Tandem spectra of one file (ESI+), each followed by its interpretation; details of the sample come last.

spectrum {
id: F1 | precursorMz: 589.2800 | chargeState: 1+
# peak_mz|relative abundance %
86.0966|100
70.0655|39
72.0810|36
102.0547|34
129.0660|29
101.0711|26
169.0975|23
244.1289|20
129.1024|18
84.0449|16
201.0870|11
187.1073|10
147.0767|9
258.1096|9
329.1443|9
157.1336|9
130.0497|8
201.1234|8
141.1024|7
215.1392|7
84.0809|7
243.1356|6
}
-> Likely formula C24H40N6O11 ([M+H]+, ion C24H41N6O11+). This scan alone may not settle the call. RT = 1.9 min.
Assigned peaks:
329.1443 C12H25O10+
258.1096 C10H16N3O5+
244.1289 C10H18N3O4+
243.1356 C12H15N6+
215.1392 C10H19N2O3+
201.1234 C9H17N2O3+
201.0870 C8H13N2O4+
187.1073 C8H15N2O3+
169.0975 C8H13N2O2+
157.1336 C8H17N2O+
147.0767 C5H11N2O3+
141.1024 C7H13N2O+
130.0497 C5H8NO3+
129.0660 C5H9N2O2+
102.0547 C4H8NO2+
101.0711 C4H9N2O+
86.0966 C5H12N+
84.0809 C5H10N+
84.0449 C4H6NO+
72.0810 C4H10N+
70.0655 C4H8N+

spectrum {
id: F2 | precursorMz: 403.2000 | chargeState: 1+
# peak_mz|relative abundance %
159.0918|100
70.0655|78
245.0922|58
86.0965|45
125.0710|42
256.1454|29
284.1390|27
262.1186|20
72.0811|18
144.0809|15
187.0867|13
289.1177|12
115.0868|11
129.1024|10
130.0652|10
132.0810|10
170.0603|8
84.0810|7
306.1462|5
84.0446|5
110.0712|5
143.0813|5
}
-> Ion formula probably C17H31N4O5S+. This ion alone may not settle the call. RT = 1.9 min.
Assigned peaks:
306.1462 C15H20N3O4+ loss of C2H11NOS
284.1390 C16H18N3O2+ loss of CH13NO3S
256.1454 C15H18N3O+ loss of C2H13NO4S
245.0922 C5H17N4O5S+ loss of C12H14
187.0867 C11H11N2O+
159.0918 C10H11N2+
144.0809 C10H10N+
143.0813 C6H11N2O2+
132.0810 C9H10N+
130.0652 C9H8N+
125.0710 C6H9N2O+
115.0868 C5H11N2O+
110.0712 C5H8N3+
86.0965 C5H12N+
84.0810 C5H10N+
84.0446 C4H6NO+
72.0811 C4H10N+
70.0655 C4H8N+

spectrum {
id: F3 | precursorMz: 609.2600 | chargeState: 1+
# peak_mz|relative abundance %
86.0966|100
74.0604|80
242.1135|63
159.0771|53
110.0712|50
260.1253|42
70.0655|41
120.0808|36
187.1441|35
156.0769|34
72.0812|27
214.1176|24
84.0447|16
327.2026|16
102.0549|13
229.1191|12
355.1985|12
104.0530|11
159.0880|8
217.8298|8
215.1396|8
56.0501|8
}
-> Fragments with one fitting formula: 156.0769 C6H10N3O2+, 120.0808 C8H10N+, 110.0712 C5H8N3+, 102.0549 C4H8NO2+, 86.0966 C5H12N+, 84.0447 C4H6NO+, 74.0604 C3H8NO+, 72.0812 C4H10N+, 70.0655 C4H8N+, 56.0501 C3H6N+. Ranked ion formulas (unconfirmed): C24H41N4O14+ (90% of fragment height). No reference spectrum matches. RT = 1.8 min

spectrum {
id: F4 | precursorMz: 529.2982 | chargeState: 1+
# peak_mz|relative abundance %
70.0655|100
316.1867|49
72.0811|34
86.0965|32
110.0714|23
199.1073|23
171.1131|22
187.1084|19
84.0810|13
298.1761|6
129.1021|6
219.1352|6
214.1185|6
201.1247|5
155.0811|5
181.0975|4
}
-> Ion formula probably C23H41N6O8+. RT = 1.8 min.
Assigned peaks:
316.1867 C14H26N3O5+
298.1761 C14H24N3O4+
219.1352 C10H15N6+
214.1185 C9H16N3O3+
199.1073 C9H15N2O3+
187.1084 C8H15N2O3+
181.0975 C9H13N2O2+
171.1131 C8H15N2O2+
155.0811 C7H11N2O2+
110.0714 C5H8N3+
86.0965 C5H12N+
84.0810 C5H10N+
72.0811 C4H10N+
70.0655 C4H8N+

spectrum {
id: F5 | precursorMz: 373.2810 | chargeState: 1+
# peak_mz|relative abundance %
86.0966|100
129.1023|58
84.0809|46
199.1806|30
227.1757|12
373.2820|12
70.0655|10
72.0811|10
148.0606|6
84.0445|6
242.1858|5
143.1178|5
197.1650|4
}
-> Likely formula C18H36N4O4 ([M+H]+, ion C18H37N4O4+). Likely class: Polypeptides. RT = 1.9 min.
Candidates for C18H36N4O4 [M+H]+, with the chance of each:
Lys-Leu-Leu, CC(C)CC(NC(=O)C(CC(C)C)NC(=O)C(N)CCCCN)C(=O)O (8%)
Lys-Leu-Ile, CCC(C)C(NC(=O)C(CC(C)C)NC(=O)C(N)CCCCN)C(=O)O (4%)
Lys-Ile-Leu, CCC(C)C(NC(=O)C(N)CCCCN)C(=O)NC(CC(C)C)C(=O)O (4%)
Lys-Ile-Ile, CCC(C)C(NC(=O)C(NC(=O)C(N)CCCCN)C(C)CC)C(=O)O (4%)
none of these (80%)
Assigned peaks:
373.2820 C18H37N4O4+ precursor
242.1858 C12H24N3O2+ loss of C6H13NO2
227.1757 C12H23N2O2+ loss of C6H14N2O2
199.1806 C11H23N2O+ loss of C7H14N2O3
197.1650 C11H21N2O+ loss of C7H16N2O3
148.0606 C5H10NO4+
143.1178 C7H15N2O+
86.0966 C5H12N+
84.0809 C5H10N+
84.0445 C4H6NO+
72.0811 C4H10N+
70.0655 C4H8N+

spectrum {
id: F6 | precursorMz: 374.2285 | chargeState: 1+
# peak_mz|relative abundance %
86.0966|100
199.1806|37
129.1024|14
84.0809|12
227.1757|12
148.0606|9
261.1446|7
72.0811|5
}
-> [M+H]+ of C17H31N3O6; a weak lead is Ile-Ile-Glu, CCC(C)C(N)C(=O)NC(C(=O)NC(CCC(=O)O)C(=O)O)C(C)CC or something close to it. RT = 1.8 min.
Candidates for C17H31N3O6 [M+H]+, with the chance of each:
Ile-Ile-Glu, CCC(C)C(N)C(=O)NC(C(=O)NC(CCC(=O)O)C(=O)O)C(C)CC (17%)
Leu-Leu-Glu, CC(C)CC(N)C(=O)NC(CC(C)C)C(=O)NC(CCC(=O)O)C(=O)O (10%)
Ile-Leu-Glu, CCC(C)C(N)C(=O)NC(CC(C)C)C(=O)NC(CCC(=O)O)C(=O)O (7%)
Leu-Ile-Glu, CCC(C)C(NC(=O)C(N)CC(C)C)C(=O)NC(CCC(=O)O)C(=O)O (5%)
none of these (61%)
Assigned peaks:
261.1446 C11H21N2O5+ loss of C6H11NO
227.1757 C12H23N2O2+ loss of C5H9NO4
199.1806 C11H23N2O+ loss of C6H9NO5
148.0606 C5H10NO4+
86.0966 C5H12N+
84.0809 C5H10N+
72.0811 C4H10N+

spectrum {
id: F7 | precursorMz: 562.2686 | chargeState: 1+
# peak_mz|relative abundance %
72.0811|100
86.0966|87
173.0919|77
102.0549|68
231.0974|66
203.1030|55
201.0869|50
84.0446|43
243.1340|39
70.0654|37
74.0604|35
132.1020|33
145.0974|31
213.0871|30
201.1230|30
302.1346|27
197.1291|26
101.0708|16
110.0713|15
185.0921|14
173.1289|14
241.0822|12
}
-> Likely formula C23H39N5O11 ([M+H]+, ion C23H40N5O11+). RT = 1.8 min.
Assigned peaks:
302.1346 C12H20N3O6+
243.1340 C11H19N2O4+
241.0822 C10H13N2O5+
231.0974 C9H15N2O5+
213.0871 C9H13N2O4+
203.1030 C8H15N2O4+
201.1230 C9H17N2O3+
201.0869 C8H13N2O4+
197.1291 C10H17N2O2+
185.0921 C8H13N2O3+
173.1289 C8H17N2O2+
173.0919 C7H13N2O3+
145.0974 C6H13N2O2+
132.1020 C6H14NO2+
110.0713 C5H8N3+
102.0549 C4H8NO2+
101.0708 C4H9N2O+
86.0966 C5H12N+
84.0446 C4H6NO+
74.0604 C3H8NO+
72.0811 C4H10N+
70.0654 C4H8N+

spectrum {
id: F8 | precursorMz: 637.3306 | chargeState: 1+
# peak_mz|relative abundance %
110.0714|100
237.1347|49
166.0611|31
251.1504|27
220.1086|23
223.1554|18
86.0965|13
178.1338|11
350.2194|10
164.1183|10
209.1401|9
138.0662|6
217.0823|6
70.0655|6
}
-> Ion formula probably C28H45N8O9+. This ion alone may not settle the call. RT = 1.8 min.
Assigned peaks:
350.2194 C17H28N5O3+
251.1504 C12H19N4O2+
237.1347 C11H17N4O2+
223.1554 C11H19N4O+
220.1086 C11H14N3O2+
217.0823 C8H13N2O5+
209.1401 C10H17N4O+
178.1338 C10H16N3+
166.0611 C7H8N3O2+
164.1183 C9H14N3+
138.0662 C6H8N3O+
110.0714 C5H8N3+
86.0965 C5H12N+
70.0655 C4H8N+

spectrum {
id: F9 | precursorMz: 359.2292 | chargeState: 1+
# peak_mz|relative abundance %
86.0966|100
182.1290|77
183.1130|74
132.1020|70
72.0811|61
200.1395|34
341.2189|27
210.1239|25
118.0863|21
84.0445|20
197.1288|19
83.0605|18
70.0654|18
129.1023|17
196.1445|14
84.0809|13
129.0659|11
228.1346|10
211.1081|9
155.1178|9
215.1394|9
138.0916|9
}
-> [M+H]+ of C16H30N4O5; a weak lead is Gln-Val-Leu, CC(C)CC(NC(=O)C(NC(=O)C(N)CCC(N)=O)C(C)C)C(=O)O or something close to it. RT = 1.9 min.
Candidates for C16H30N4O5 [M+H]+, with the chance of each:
Gln-Val-Leu, CC(C)CC(NC(=O)C(NC(=O)C(N)CCC(N)=O)C(C)C)C(=O)O (33%)
Gln-Val-Ile, CCC(C)C(NC(=O)C(NC(=O)C(N)CCC(N)=O)C(C)C)C(=O)O (12%)
none of these (55%)
Assigned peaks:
341.2189 C16H29N4O4+ loss of H2O
228.1346 C10H18N3O3+ loss of C6H13NO2
215.1394 C10H19N2O3+ loss of C6H12N2O2
211.1081 C10H15N2O3+ loss of C6H16N2O2
210.1239 C10H16N3O2+ loss of C6H15NO3
200.1395 C9H18N3O2+ loss of C7H13NO3
197.1288 C10H17N2O2+ loss of C6H14N2O3
196.1445 C10H18N3O+ loss of C6H13NO4
183.1130 C9H15N2O2+ loss of C7H16N2O3
182.1290 C9H16N3O+ loss of C7H15NO4
155.1178 C8H15N2O+
138.0916 C8H12NO+
132.1020 C6H14NO2+
129.0659 C5H9N2O2+
118.0863 C5H12NO2+
86.0966 C5H12N+
84.0809 C5H10N+
84.0445 C4H6NO+
83.0605 C4H7N2+
72.0811 C4H10N+
70.0654 C4H8N+

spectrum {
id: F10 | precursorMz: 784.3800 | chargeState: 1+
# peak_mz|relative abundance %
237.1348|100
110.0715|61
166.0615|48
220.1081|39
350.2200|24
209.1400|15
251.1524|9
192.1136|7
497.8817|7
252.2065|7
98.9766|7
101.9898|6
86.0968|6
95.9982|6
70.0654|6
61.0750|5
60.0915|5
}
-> Ion formula probably C33H54N9O13+. RT = 1.9 min.
Assigned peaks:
350.2200 C17H28N5O3+
252.2065 C14H26N3O+
237.1348 C11H17N4O2+
220.1081 C11H14N3O2+
209.1400 C10H17N4O+
192.1136 C10H14N3O+
166.0615 C7H8N3O2+
110.0715 C5H8N3+
86.0968 C5H12N+
70.0654 C4H8N+

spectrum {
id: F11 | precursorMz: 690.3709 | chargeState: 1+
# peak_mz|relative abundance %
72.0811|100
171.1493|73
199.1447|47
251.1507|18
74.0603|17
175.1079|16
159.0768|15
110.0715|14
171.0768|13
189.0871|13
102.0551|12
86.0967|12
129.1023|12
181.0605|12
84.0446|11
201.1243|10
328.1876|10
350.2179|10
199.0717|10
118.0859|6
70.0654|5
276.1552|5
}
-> Fragments with one fitting formula: 171.1493 C9H19N2O+, 171.0768 C7H11N2O3+, 159.0768 C6H11N2O3+, 118.0859 C5H12NO2+, 110.0715 C5H8N3+, 102.0551 C4H8NO2+, 86.0967 C5H12N+, 84.0446 C4H6NO+, 74.0603 C3H8NO+, 72.0811 C4H10N+, 70.0654 C4H8N+. No formula scored well. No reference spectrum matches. RT = 1.9 min

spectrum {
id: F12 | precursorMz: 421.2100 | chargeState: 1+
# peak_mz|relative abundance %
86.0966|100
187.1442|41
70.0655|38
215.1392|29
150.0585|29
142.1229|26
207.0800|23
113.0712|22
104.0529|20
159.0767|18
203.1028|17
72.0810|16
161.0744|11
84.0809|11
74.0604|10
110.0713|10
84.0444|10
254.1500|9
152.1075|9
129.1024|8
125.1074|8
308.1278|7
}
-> Likely formula C17H32N4O6S ([M+H]+, ion C17H33N4O6S+). RT = 1.9 min.
Assigned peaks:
308.1278 C11H22N3O5S+ loss of C6H11NO
254.1500 C12H20N3O3+ loss of C5H13NO3S
215.1392 C10H19N2O3+
203.1028 C8H15N2O4+
187.1442 C9H19N2O2+
161.0744 C6H13N2OS+
159.0767 C6H11N2O3+
152.1075 C9H14NO+
150.0585 C5H12NO2S+
142.1229 C8H16NO+
125.1074 C7H13N2+
113.0712 C5H9N2O+
110.0713 C5H8N3+
104.0529 C4H10NS+
86.0966 C5H12N+
84.0809 C5H10N+
84.0444 C4H6NO+
74.0604 C3H8NO+
72.0810 C4H10N+
70.0655 C4H8N+

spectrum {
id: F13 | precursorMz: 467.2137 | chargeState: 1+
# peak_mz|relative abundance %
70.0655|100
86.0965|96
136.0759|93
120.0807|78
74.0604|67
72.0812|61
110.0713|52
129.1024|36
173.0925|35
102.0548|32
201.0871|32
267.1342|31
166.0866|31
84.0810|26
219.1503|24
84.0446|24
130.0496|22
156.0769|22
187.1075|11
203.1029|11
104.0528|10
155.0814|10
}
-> Ion formula probably C21H31N4O8+. RT = 1.9 min.
Assigned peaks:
267.1342 C13H19N2O4+
219.1503 C13H19N2O+
203.1029 C8H15N2O4+
201.0871 C8H13N2O4+
187.1075 C8H15N2O3+
173.0925 C7H13N2O3+
166.0866 C9H12NO2+
156.0769 C6H10N3O2+
155.0814 C7H11N2O2+
136.0759 C8H10NO+
130.0496 C5H8NO3+
120.0807 C8H10N+
110.0713 C5H8N3+
102.0548 C4H8NO2+
86.0965 C5H12N+
84.0810 C5H10N+
84.0446 C4H6NO+
74.0604 C3H8NO+
72.0812 C4H10N+
70.0655 C4H8N+

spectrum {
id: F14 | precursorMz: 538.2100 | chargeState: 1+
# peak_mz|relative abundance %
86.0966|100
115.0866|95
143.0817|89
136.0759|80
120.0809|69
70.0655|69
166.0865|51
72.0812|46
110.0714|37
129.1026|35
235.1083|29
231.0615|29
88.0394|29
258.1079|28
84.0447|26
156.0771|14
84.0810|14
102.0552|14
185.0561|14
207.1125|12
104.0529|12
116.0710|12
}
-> Fragments with one fitting formula: 156.0771 C6H10N3O2+, 143.0817 C6H11N2O2+, 136.0759 C8H10NO+, 120.0809 C8H10N+, 116.0710 C5H10NO2+, 115.0866 C5H11N2O+, 110.0714 C5H8N3+, 102.0552 C4H8NO2+, 88.0394 C3H6NO2+, 86.0966 C5H12N+, 84.0810 C5H10N+, 84.0447 C4H6NO+, 72.0812 C4H10N+, 70.0655 C4H8N+. No formula scored well. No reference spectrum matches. RT = 1.9 min

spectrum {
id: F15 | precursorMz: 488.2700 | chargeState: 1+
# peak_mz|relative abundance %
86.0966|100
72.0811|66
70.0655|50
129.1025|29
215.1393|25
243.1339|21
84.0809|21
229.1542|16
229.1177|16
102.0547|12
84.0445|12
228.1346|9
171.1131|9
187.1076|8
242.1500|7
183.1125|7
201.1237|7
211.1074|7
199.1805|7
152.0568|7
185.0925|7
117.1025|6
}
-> Ion formula probably C21H38N5O8+. RT = 1.9 min.
Assigned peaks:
243.1339 C11H19N2O4+
242.1500 C11H20N3O3+
229.1542 C11H21N2O3+
229.1177 C10H17N2O4+
228.1346 C10H18N3O3+
215.1393 C10H19N2O3+
211.1074 C10H15N2O3+
201.1237 C9H17N2O3+
199.1805 C11H23N2O+
187.1076 C8H15N2O3+
185.0925 C8H13N2O3+
183.1125 C9H15N2O2+
171.1131 C8H15N2O2+
152.0568 C5H6N5O+
117.1025 C5H13N2O+
102.0547 C4H8NO2+
86.0966 C5H12N+
84.0809 C5H10N+
84.0445 C4H6NO+
72.0811 C4H10N+
70.0655 C4H8N+

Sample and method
Sample origin: Mus musculus
Acquired on: Q Exactive
Method: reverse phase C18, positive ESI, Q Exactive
Extract: methanol-water (1:1)
Material: duodenum
Data set: ABX 3D Mouse Plates 1-16
